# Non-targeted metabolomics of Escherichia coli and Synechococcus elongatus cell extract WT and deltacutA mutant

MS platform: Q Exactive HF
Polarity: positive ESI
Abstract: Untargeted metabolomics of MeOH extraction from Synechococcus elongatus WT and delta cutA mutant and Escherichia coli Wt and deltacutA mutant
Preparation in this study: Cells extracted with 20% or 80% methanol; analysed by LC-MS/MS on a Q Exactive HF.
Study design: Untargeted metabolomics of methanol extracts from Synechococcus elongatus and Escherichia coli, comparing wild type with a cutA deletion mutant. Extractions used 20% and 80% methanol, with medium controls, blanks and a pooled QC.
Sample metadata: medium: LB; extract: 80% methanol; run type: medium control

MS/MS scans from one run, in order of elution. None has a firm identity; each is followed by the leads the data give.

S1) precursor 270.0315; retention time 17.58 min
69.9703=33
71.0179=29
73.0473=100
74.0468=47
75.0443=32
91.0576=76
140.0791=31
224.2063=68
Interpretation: Reads as siloxane background ion. This scan alone may not settle the call. (p = 0.93)

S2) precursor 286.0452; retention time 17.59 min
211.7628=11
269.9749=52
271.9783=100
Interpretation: Reads as inorganic or metal-containing ion. This scan alone may not settle the call. (p = 0.78)

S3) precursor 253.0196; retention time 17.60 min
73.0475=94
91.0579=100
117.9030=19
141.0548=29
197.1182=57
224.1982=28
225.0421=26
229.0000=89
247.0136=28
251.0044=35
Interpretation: Likely iron adduct ion: FeC7H17O4S+. (p = 0.92)

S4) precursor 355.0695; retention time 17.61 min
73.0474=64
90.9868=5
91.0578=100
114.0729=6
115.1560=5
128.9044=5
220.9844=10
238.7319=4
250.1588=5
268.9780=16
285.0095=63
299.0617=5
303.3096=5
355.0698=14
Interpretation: Reads as siloxane background ion. (p = 0.95)

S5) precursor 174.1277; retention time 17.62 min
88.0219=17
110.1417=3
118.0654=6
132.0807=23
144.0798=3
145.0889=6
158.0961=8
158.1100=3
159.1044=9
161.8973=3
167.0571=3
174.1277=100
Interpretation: Likely 2,2,4-Trimethyl-1,2-dihydroquinoline, CC1=CC(C)(C)Nc2ccccc21 (C12H15N, [M+H]+). (p = 0.82).
Annotated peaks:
- m/z 174.1277 precursor
- m/z 159.1044 C11H13N+•
- m/z 158.1100 C12H14+•
- m/z 158.0961 C11H12N+
- m/z 145.0889 C10H11N+•
- m/z 132.0807 C9H10N+
- m/z 118.0654 C8H8N+
Possible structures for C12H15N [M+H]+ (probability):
- 0.82 2,2,4-Trimethyl-1,2-dihydroquinoline, CC1=CC(C)(C)Nc2ccccc21
- 0.18 other

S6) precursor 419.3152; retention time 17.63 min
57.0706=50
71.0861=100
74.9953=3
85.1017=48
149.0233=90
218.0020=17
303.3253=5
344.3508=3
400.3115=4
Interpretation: Small ions: 85.1017 C6H13+, 71.0861 C5H11+.

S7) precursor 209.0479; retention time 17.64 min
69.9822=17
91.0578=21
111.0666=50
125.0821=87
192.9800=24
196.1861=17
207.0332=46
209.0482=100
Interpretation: Small ions: 111.0666 C4H7N4+.

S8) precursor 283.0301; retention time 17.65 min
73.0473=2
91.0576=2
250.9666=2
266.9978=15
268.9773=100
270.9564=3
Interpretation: Reads as inorganic or metal-containing ion. (p = 0.80)

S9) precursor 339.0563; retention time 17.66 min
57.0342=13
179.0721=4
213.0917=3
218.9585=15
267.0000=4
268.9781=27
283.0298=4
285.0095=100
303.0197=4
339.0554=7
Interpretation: Reads as siloxane background ion. (p = 0.95)

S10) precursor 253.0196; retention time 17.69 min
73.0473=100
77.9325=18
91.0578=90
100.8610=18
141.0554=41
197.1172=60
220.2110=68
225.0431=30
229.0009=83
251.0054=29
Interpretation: Likely iron adduct ion: FeC7H17O4S+. (p = 0.92)

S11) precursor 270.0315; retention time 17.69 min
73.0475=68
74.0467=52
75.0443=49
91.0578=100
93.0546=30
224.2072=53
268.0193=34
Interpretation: Reads as siloxane background ion. This scan alone may not settle the call. (p = 0.93)

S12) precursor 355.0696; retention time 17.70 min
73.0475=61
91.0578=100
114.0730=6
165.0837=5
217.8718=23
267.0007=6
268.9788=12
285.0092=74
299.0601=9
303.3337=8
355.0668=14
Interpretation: Reads as siloxane background ion. (p = 0.95)

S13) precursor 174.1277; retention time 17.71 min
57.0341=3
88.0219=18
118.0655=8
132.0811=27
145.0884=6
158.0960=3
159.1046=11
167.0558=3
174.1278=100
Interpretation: Likely 2,2,4-Trimethyl-1,2-dihydroquinoline, CC1=CC(C)(C)Nc2ccccc21 (C12H15N, [M+H]+). (p = 0.83).
Annotated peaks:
- m/z 174.1278 precursor
- m/z 159.1046 C11H13N+•
- m/z 158.0960 C11H12N+
- m/z 145.0884 C10H11N+•
- m/z 132.0811 C9H10N+
- m/z 118.0655 C8H8N+
Possible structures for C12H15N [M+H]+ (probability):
- 0.83 2,2,4-Trimethyl-1,2-dihydroquinoline, CC1=CC(C)(C)Nc2ccccc21
- 0.17 other

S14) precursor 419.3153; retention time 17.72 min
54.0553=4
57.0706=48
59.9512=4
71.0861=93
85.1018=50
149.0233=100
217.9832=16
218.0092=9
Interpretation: Tentative formulas, best first: C26H43O4+ 0.81. If right, neutral C26H42O4, [M+H]+. If C26H43O4+: main product ions: 149.0233 C8H5O3+, 85.1018 C6H13+, 71.0861 C5H11+, 57.0706 C4H9+.

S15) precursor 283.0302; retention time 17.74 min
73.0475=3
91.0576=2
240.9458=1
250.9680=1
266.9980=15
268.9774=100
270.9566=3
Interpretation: Reads as inorganic or metal-containing ion. (p = 0.80)

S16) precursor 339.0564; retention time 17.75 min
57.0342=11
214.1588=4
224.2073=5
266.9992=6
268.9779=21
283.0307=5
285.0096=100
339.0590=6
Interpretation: Reads as siloxane background ion. (p = 0.95)

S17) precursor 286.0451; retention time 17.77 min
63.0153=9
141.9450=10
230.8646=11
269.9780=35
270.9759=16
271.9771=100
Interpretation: Reads as inorganic or metal-containing ion. This scan alone may not settle the call. (p = 0.78)

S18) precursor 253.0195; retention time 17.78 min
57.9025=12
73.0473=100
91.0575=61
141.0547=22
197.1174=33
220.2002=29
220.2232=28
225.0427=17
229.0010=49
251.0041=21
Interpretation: Likely iron adduct ion: FeC7H17O4S+. This scan alone may not settle the call. (p = 0.90)

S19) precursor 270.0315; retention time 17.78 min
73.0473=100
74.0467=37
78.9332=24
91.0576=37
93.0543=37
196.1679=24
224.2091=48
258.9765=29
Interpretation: Likely aluminium adduct ion: AlC7H14NO6Cl+. This scan alone may not settle the call. (p = 0.86)
